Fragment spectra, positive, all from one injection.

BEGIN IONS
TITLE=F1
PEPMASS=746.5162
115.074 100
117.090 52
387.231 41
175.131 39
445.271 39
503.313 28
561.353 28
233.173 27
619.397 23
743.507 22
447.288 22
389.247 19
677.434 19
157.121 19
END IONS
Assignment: Ranked ion formulas (unconfirmed): C43H73NO7P+, score 0.19. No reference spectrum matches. Elutes at 10.0 min.

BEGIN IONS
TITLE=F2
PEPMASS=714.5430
262.250 100 C18H32N+
516.472 26 C34H62NO2+
263.253 21
534.482 20
280.260 13 C18H34NO+
250.250 11 C17H32N+
517.475 10
696.533 8 C40H74NO8+
535.486 8
518.485 7
504.472 7 C33H62NO2+
272.255 6
245.224 5 C18H29+
697.536 4
END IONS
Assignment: Tentatively the lipid HexCer 34:2;O3 (C40H75NO9, [M+H]+). Estimated probability 0.53. Elutes at 10.0 min.

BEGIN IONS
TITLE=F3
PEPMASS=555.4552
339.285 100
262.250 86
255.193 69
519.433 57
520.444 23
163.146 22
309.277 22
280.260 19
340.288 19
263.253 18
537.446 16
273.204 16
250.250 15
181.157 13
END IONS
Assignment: Precursor loses H2O to 537.446, 2 H2O to 519.433. No formula scored well. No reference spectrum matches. Elutes at 10.0 min.

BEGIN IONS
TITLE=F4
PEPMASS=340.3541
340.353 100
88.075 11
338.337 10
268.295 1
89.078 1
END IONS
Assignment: Ion formula C22H46NO+; adduct and structure open. This scan alone may not settle the call. Elutes at 10.0 min.

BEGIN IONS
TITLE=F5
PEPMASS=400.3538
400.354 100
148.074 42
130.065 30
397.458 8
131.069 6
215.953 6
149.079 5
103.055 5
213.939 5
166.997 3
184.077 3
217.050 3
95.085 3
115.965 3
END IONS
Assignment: Tentative composition C27H46NO+. Elutes at 10.2 min.

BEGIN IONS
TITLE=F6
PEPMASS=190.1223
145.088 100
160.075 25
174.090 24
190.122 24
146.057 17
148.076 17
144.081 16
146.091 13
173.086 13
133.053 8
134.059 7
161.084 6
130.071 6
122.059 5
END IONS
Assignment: Precursor loses C3H6 to 148.076, C2H6O to 144.081. Ranked ion formulas (unconfirmed): C12H16NO+, score 0.86. Top candidate: [M+H]+ of C12H15NO. Assuming C12H16NO+: fragments: 174.090 C11H12NO+, 160.075 C10H10NO+, 148.076 C9H10NO+, 144.081 C10H10N+, 134.059 C8H8NO+, 122.059 C7H8NO+. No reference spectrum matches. Elutes at 10.4 min.

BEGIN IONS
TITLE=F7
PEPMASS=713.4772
615.497 100 C39H67O5+
597.488 54
616.502 52
711.457 51
337.273 37 C21H37O3+
711.962 34
595.470 34
710.478 31
261.221 29 C18H29O+
693.446 29
279.232 27 C18H31O2+
573.486 25
598.495 25
710.972 23
END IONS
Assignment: Tentatively the lipid PA 36:4;O (C39H69O9P, [M+H]+). Estimated probability 0.56. Elutes at 10.4 min.

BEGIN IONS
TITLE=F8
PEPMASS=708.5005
157.123 100 C9H17O2+
615.500 39
595.473 33
117.091 31 C6H13O2+
99.080 30 C6H11O+
597.486 25
215.164 25 C12H23O3+
693.448 23
429.282 23
115.075 22 C6H11O2+
705.477 22
371.242 20
613.484 18
611.464 18
END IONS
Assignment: Tentatively the lipid LPC 32:6 (C40H70NO7P, [M+H]+). This scan alone may not settle the call. Estimated probability 0.62. Elutes at 10.4 min.

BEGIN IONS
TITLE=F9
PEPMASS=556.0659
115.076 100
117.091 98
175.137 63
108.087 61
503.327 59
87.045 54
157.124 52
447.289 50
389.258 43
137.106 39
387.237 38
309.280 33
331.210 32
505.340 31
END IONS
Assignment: Low-mass fragments fit 157.124 C9H17O2+, 87.045 C4H7O2+. No formula scored well. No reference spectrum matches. Elutes at 10.5 min.

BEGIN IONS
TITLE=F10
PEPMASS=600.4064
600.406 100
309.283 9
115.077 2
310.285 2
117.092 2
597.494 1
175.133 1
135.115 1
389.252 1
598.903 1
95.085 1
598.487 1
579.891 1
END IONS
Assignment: Low-mass fragments fit 115.077 C6H11O2+. Ranked ion formulas (unconfirmed): C39H54NO4+, score 0.13. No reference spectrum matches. Elutes at 10.6 min.

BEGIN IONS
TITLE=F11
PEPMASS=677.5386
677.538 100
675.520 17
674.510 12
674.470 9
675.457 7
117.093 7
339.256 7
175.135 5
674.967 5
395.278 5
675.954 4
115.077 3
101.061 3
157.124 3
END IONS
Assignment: Low-mass fragments fit 117.093 C6H13O2+, 115.077 C6H11O2+. No formula scored well. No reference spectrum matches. Elutes at 10.6 min.

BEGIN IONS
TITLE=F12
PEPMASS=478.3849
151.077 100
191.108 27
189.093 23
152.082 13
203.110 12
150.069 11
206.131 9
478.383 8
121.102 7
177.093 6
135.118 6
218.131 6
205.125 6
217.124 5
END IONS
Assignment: Low-mass fragments fit 135.118 C10H15+, 121.102 C9H13+. No formula scored well. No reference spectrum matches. Elutes at 10.7 min.

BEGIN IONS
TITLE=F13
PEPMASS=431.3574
165.093 100 C10H13O2+
167.072 99
151.077 49 C9H11O2+
165.058 25
177.093 23 C11H13O2+
207.104 19
191.110 19
205.124 19 C13H17O2+
431.358 18
193.088 17 C11H13O3+
137.061 16 C8H9O2+
163.114 15 C11H15O+
149.098 13
189.092 13 C12H13O2+
END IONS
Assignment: Tentative composition C28H47O3+. This scan alone may not settle the call. Estimated probability 0.59. Elutes at 10.7 min.
Possible structures for C28H46O3 [M+H]+ (probability): CC1=C(C)C2=C(CCC(C)(CCCC(C)CCCC(C)CCCC(C)C)O2)C(=O)C1=O (0.06) | CC(=CCC1=C(O)C(C)=C(C)C(=O)C1=O)CCCC(C)CCCC(C)CCCC(C)C (0.03) | Cc1c(O)cc2c(c1C)OC(C)(CCCC(C)CCCC(C)CCCC(C)C)CC2=O (0.03) | something else (0.88)

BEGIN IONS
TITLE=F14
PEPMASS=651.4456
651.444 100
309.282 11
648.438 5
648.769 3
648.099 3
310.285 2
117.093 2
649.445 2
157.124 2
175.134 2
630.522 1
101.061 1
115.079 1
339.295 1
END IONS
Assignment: Low-mass fragments fit 117.093 C6H13O2+, 101.061 C5H9O2+. No formula scored well. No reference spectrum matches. Elutes at 10.7 min.

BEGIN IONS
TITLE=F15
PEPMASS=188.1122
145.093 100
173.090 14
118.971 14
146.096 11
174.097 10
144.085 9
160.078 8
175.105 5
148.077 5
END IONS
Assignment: Ranked ion formulas (unconfirmed): C9H18NOS+, score 0.23. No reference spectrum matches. Elutes at 11.0 min.

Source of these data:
Source given for the study: food metagenome
MS platform: maXis
Run details: method: dilution 1x; material: soylent
Data set: GFOP - subsets - Qemistree
Repository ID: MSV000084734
